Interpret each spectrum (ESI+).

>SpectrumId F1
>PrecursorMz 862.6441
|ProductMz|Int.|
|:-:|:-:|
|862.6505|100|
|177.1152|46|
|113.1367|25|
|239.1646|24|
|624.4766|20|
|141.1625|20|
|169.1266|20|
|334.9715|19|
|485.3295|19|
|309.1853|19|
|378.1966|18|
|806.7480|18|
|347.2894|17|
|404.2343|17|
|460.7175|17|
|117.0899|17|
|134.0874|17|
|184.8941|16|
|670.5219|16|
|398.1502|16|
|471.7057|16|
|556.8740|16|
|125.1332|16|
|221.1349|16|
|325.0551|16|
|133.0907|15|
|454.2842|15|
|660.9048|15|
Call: Fragments with one fitting formula: 141.1625 C10H21+, 125.1332 C9H17+. No formula scored well. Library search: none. RT = 7.8 min

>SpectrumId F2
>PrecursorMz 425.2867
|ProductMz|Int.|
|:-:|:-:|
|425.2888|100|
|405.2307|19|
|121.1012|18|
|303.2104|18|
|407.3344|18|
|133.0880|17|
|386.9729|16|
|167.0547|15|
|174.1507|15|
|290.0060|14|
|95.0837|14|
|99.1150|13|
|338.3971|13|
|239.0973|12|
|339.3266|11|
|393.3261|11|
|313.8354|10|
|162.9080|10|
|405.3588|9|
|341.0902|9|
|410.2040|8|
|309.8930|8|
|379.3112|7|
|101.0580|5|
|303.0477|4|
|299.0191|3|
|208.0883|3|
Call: Best ion formula, uncertain: C22H42NaO6+. This ion alone may not settle the call. Much of the strong signal is not assigned to this ion. RT = 7.7 min

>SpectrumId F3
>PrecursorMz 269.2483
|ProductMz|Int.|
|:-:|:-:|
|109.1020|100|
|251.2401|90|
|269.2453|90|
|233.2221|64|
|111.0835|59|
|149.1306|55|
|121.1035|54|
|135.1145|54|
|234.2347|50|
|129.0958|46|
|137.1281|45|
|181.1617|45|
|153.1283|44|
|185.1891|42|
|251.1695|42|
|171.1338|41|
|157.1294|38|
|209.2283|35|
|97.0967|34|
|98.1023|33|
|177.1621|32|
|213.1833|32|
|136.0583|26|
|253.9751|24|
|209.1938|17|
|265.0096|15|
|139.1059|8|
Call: Best ion formula, uncertain: C17H33O2+. Much of the strong signal is not assigned to this ion. RT = 7.7 min

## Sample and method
Source: Homo sapiens
MS platform: maXis
Study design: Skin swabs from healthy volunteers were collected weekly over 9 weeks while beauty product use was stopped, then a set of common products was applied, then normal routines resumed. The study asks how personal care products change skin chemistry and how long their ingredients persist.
Material: skin swab, Foot
Clinical group: healthy
Treatment: common beauty products applied
Method: C18 positive ESI, maXis Q-TOF
Time: week 6.5
Dataset: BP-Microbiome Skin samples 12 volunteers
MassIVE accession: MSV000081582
